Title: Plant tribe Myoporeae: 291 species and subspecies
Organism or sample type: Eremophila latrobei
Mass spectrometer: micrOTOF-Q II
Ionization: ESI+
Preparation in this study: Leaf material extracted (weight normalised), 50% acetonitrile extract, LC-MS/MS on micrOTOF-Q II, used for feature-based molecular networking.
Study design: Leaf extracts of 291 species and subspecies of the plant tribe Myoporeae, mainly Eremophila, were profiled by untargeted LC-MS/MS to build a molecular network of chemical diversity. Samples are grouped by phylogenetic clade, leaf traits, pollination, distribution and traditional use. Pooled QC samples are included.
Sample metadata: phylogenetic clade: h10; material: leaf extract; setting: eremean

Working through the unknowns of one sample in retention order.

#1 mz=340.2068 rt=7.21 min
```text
(125.061; 100) <C7H9O2+>
(135.118; 61) <C10H15+>
(186.076; 53) <C8H12NO4+ (loss of C10H18O)>
(340.208; 33) <precursor>
(95.084; 28) <C7H11+>
(83.050; 25) <C5H7O+>
(81.069; 25) <C6H9+>
(160.095; 24) <C7H14NO3+ (loss of C11H16O2)>
(284.150; 17) <C14H22NO5+ (loss of C4H8)>
(107.087; 14) <C8H11+>
(93.070; 13) <C7H9+>
(322.203; 12) <C18H28NO4+ (loss of H2O)>
(79.055; 12) <C6H7+>
(181.124; 11) <C11H17O2+ (loss of C7H13NO3)>
(139.072; 10)
(97.065; 8) <C6H9O+>
(126.064; 8)
(187.078; 7)
(121.102; 7) <C9H13+>
(136.119; 6)
(153.130; 5)
(142.085; 5) <C7H12NO2+ (loss of C11H18O3)>
(163.116; 5)
(145.104; 5)
(137.061; 5) <C8H9O2+>
(240.163; 4)
(323.197; 4)
(109.104; 4)
```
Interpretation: Ion formula probably C18H30NO5+. Estimated probability 0.72.

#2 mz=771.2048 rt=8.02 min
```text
(207.067; 100) <C11H11O4+>
(427.105; 62)
(753.192; 22)
(428.105; 18)
(735.194; 12) <C37H35O16+ (loss of 2 H2O)>
(753.284; 11)
(445.126; 11) <C26H21O7+>
(208.066; 10)
(409.087; 10)
(754.211; 9)
(681.177; 8) <C34H33O15+ (loss of C3H6O3)>
(446.117; 8)
(717.196; 8) <C34H37O17+ (loss of C3H2O)>
(547.151; 7)
(687.165; 6) <C36H31O14+ (loss of CH8O4)>
(736.190; 6)
(511.123; 6)
(735.278; 6)
(633.303; 5)
(512.080; 5)
(147.049; 5)
(512.124; 5)
(699.148; 4) <C33H31O17+ (loss of C4H8O)>
(337.077; 4) <C12H17O11+>
(493.109; 4)
(511.187; 4)
(355.086; 4)
(369.115; 4)
```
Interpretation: Ion formula probably C37H39O18+. This spectrum alone may not be enough to confirm it. Estimated probability 0.53.

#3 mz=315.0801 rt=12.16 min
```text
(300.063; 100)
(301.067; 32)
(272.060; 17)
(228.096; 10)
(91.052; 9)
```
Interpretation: Likely metal adduct ion. Estimated probability 0.62.
